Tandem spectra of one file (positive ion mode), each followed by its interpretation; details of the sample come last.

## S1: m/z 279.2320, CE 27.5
strong (>30%): 149.0234 279.2319 [C18H31O2+ precursor] 81.0706 [C6H9+] 67.0551 [C5H7+] 95.0861 [C7H11+]
medium (5-30%): 113.0965 [C7H13O+] 109.1016 [C8H13+] 57.0708 [C4H9+] 71.0863 [C5H11+] 99.0809 [C6H11O+] 85.1018 [C6H13+] 79.0550 [C6H7+] 93.0704 [C7H9+] 91.0548 [C7H7+] 147.1168 [C11H15+] 69.0708 [C5H9+] 137.1325 [C10H17+] 123.1171 [C9H15+] 107.0860 [C8H11+] 133.1014 [C10H13+] 261.2214 [C18H29O+ (H2O lost)] 55.0551 [C4H7+]
What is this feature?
The ion is C18H31O2+. Likely class: Fatty Acyls. Estimated probability 1.00.

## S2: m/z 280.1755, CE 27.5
strong (>30%): 125.0964 [C8H13O+] 55.0551 [C4H7+] 97.1018 [C7H13+] 149.0235 67.0551 [C5H7+] 150.0269 109.1016 [C8H13+] 85.0291 [C4H5O2+] 173.1175 [C9H17O3+] 83.0862 [C6H11+] 87.0448 [C4H7O2+] 81.0707 [C6H9+] 107.0860 [C8H11+]
medium (5-30%): 79.0551 [C6H7+] 95.0860 [C7H11+] 69.0708 [C5H9+] 57.0708 [C4H9+] 57.0343 [C3H5O+] 143.1069 [C8H15O2+] 155.1067 [C9H15O2+] 163.1119 [C11H15O+] 199.1333 [C11H19O3+ (CH7NO3 lost)]
What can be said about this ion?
Likely formula C12H22O6 ([M+NH4]+, ion C12H26NO6+). Estimated probability 0.78.

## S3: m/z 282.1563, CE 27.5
strong (>30%): 136.0619 [C5H6N5+] 282.1561 [C12H20N5O3+ precursor] 150.0776 [C6H8N5+]
medium (5-30%): 250.1301 [C11H16N5O2+ (CH4O lost)]
weak (<5%): 69.0707
Annotation?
Likely formula C12H19N5O3 ([M+H]+, ion C12H20N5O3+). Estimated probability 0.71.

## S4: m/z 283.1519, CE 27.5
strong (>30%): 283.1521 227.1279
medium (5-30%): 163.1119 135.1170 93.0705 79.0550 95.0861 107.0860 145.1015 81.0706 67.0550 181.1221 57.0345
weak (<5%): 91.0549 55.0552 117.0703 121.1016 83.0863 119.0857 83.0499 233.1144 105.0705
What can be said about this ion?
By mass alone: 145.1015 C11H13+, 121.1016 C9H13+, 119.0857 C9H11+, 117.0703 C9H9+, 107.0860 C8H11+, 105.0705 C8H9+, 95.0861 C7H11+, 93.0705 C7H9+, 91.0549 C7H7+, 83.0863 C6H11+, 83.0499 C5H7O+, 81.0706 C6H9+, 79.0550 C6H7+. Tentative formulas, best first: C13H24NaO5+, score 0.20.

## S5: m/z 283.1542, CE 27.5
strong (>30%): 227.1279 [C12H19O4+ (C3H4O lost)] 163.1118 [C11H15O+] 135.1170 [C10H15+] 95.0861 [C7H11+] 283.1539 [C15H23O5+ precursor]
medium (5-30%): 93.0705 [C7H9+] 145.1013 [C11H13+] 107.0860 [C8H11+] 79.0550 [C6H7+] 81.0706 [C6H9+] 67.0551 [C5H7+] 181.1223 [C11H17O2+] 121.1014 [C9H13+] 119.0860 [C9H11+] 57.0344 [C3H5O+] 55.0552 [C4H7+] 107.0496 [C7H7O+] 117.0702 [C9H9+] 83.0863 [C6H11+] 91.0549 [C7H7+] 95.0500 [C6H7O+] 69.0708 [C5H9+]
Which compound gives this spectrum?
Likely formula C15H22O5 ([M+H]+, ion C15H23O5+). Estimated probability 0.81.

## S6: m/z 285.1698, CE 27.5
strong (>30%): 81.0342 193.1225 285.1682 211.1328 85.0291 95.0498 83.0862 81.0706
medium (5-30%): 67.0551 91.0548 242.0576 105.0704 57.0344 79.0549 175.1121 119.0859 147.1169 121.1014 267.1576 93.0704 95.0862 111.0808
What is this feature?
By mass alone: 147.1169 C11H15+, 121.1014 C9H13+, 119.0859 C9H11+, 111.0808 C7H11O+, 105.0704 C8H9+, 95.0862 C7H11+, 95.0498 C6H7O+, 93.0704 C7H9+, 91.0548 C7H7+, 85.0291 C4H5O2+, 83.0862 C6H11+, 81.0706 C6H9+, 81.0342 C5H5O+, 79.0549 C6H7+.

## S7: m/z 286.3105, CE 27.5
strong (>30%): 286.3105 [C18H40NO+ precursor]
medium (5-30%): 72.0816 [C4H10N+] 90.0920 [C4H12NO+] 57.0708 [C4H9+]
weak (<5%): 230.2479 [C14H32NO+ (C4H8 lost)] 71.0863 [C5H11+] 85.1018 [C6H13+] 88.0762 [C4H10NO+] 58.0660 [C3H8N+] 70.0660 [C4H8N+] 242.2844 [C16H36N+ (C2H4O lost)] 62.0607 174.1855 212.2368
Identity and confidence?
Likely formula C18H40NO ([M]+, ion C18H40NO+). Likely class: Organonitrogen compounds. Estimated probability 0.83.
Candidates for C18H40NO [M]+, with the chance of each: 2-hydroxyethyl-dimethyl-tetradecylazanium, CCCCCCCCCCCCCC[N+](C)(C)CCO 0.48; something else 0.52

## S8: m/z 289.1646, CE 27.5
strong (>30%): 235.1331 [C14H19O3+ (3 H2O lost)] 253.1433 217.1226 [C14H17O2+ (H8O4 lost)] 171.1171 [C13H15+] 137.0599 [C8H9O2+] 127.0393 [C6H7O3+] 189.1277 [C13H17O+] 81.0706 [C6H9+] 79.0550 [C6H7+] 101.0602 [C5H9O2+] 105.0704 [C8H9+] 83.0499 [C5H7O+] 123.0808 [C8H11O+] 111.0446 [C6H7O2+]
medium (5-30%): 55.0551 [C4H7+] 67.0551 [C5H7+] 99.0447 [C5H7O2+] 193.1223 [C12H17O2+ (C2H8O4 lost)] 121.1015 [C9H13+] 129.0699 [C10H9+] 93.0705 [C7H9+] 199.1120 [C14H15O+ (H10O5 lost)]
What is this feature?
Likely formula C14H24O6 ([M+H]+, ion C14H25O6+). Estimated probability 0.85.

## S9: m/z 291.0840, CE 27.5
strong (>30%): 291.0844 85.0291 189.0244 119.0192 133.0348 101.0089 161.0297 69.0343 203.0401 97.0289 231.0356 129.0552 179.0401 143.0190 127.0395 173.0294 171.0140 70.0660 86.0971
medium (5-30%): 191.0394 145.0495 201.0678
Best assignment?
By mass alone: 129.0552 C6H9O3+, 127.0395 C6H7O3+, 97.0289 C5H5O2+, 86.0971 C5H12N+, 85.0291 C4H5O2+.

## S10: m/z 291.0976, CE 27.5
strong (>30%): 130.0653 [C9H8N+] 245.0923 [C13H13N2O3+ (CH2O2 lost)] 159.0918 [C10H11N2+] 227.0815 [C13H11N2O2+ (CH2O2 + H2O lost)] 185.0711 [C11H9N2O+] 188.0708 [C11H10NO2+] 132.0809 [C9H10N+] 170.0603 [C11H8NO+]
medium (5-30%): 146.0601 [C9H8NO+] 184.0758 [C12H10NO+] 201.1022 [C12H13N2O+ (C2H2O4 lost)] 273.0875 [C14H13N2O4+ (H2O lost)] 142.0654 [C10H8N+] 118.0653 [C8H8N+] 200.0703 183.0919 [C12H11N2+] 160.0757 [C10H10NO+] 144.0807 [C10H10N+]
weak (<5%): 255.0766 [C14H11N2O3+ (2 H2O lost)] 157.0762 [C10H9N2+] 158.0839 231.0770 [C12H11N2O3+ (C2H4O2 lost)]
What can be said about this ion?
Tentatively Malonyltryptophan, O=C(O)CC(=O)NC(Cc1c[nH]c2ccccc12)C(=O)O (C14H14N2O5, [M+H]+). Estimated probability 0.68.
Candidates for C14H14N2O5 [M+H]+, with the chance of each: Malonyltryptophan, O=C(O)CC(=O)NC(Cc1c[nH]c2ccccc12)C(=O)O 0.68; something else 0.32

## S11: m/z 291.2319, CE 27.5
strong (>30%): 291.2318 [C19H31O2+ precursor]
medium (5-30%): 123.1171 [C9H15+] 109.1016 [C8H13+] 107.0859 [C8H11+] 95.0861 [C7H11+] 81.0706 [C6H9+] 273.2211 185.1327 215.1798 [C16H23+ (C3H8O2 lost)]
weak (<5%): 67.0551 [C5H7+] 105.0703 [C8H9+] 69.0707 [C5H9+] 93.0704 [C7H9+] 135.0806 [C9H11O+] 79.0549 [C6H7+] 255.2107 [C19H27+ (2 H2O lost)] 159.1169 [C12H15+] 119.0858 [C9H11+] 125.0964 [C8H13O+] 121.1014 [C9H13+] 161.1326 [C12H17+] 177.1276 [C12H17O+]
Annotation?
Likely formula C19H30O2 ([M+H]+, ion C19H31O2+). Estimated probability 0.87.

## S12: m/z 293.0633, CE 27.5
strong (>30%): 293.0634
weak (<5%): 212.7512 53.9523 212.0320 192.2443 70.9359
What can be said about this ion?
Reads as inorganic or metal-containing ion. Estimated probability 0.65.

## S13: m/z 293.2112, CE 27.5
strong (>30%): 293.2115 [C18H29O3+ precursor] 275.2007 [C18H27O2+ (H2O lost)] 69.0708 [C5H9+] 95.0498 [C6H7O+] 67.0551 [C5H7+] 81.0706 [C6H9+] 79.0549 [C6H7+] 237.1488 [C14H21O3+ (C4H8 lost)] 93.0706 [C7H9+]
medium (5-30%): 95.0862 [C7H11+] 91.0548 [C7H7+] 135.0807 [C9H11O+] 107.0495 [C7H7O+] 55.0551 [C4H7+] 105.0703 [C8H9+] 119.0858 [C9H11+] 121.1015 [C9H13+] 107.0861 [C8H11+] 131.0856 [C10H11+] 133.1014 [C10H13+] 81.0340 [C5H5O+] 83.0862 [C6H11+]
Best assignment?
Likely formula C18H28O3 ([M+H]+, ion C18H29O3+). Likely class: Fatty Acyls. Estimated probability 0.80.

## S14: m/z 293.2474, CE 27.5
strong (>30%): 81.0706 [C6H9+] 67.0551 [C5H7+] 95.0861 [C7H11+] 109.1016 [C8H13+]
medium (5-30%): 293.2470 [C19H33O2+ precursor] 123.1171 [C9H15+] 79.0549 [C6H7+] 93.0705 [C7H9+] 137.1324 [C10H17+] 69.0707 [C5H9+] 121.1014 [C9H13+] 107.0859 [C8H11+] 261.2213 [C18H29O+ (CH4O lost)] 55.0551 [C4H7+] 243.2107 [C18H27+ (CH6O2 lost)] 131.0856 [C10H11+] 173.1325 135.1170 [C10H15+] 83.0863 [C6H11+]
weak (<5%): 91.0549 [C7H7+] 133.1011 [C10H13+] 159.1167 [C12H15+]
What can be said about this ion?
A weak lead: FA 18:3 methyl ester, C19H32O2, [M+H]+. Estimated probability 0.59.

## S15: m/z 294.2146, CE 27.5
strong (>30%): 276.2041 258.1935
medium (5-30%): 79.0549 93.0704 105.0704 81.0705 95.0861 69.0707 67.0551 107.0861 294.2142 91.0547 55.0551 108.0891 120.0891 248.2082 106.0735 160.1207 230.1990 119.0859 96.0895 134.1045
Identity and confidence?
Neutral losses: H2O to 276.2041, 2 H2O to 258.1935, CH2O2 + H2O to 230.1990. By mass alone: 95.0861 C7H11+, 93.0704 C7H9+, 91.0547 C7H7+, 81.0705 C6H9+, 79.0549 C6H7+.

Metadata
Study organism: Canna indica
Instrument: Q Exactive
Project: Reference metabolome of Canna indica, several tissues, redundant spectra removed
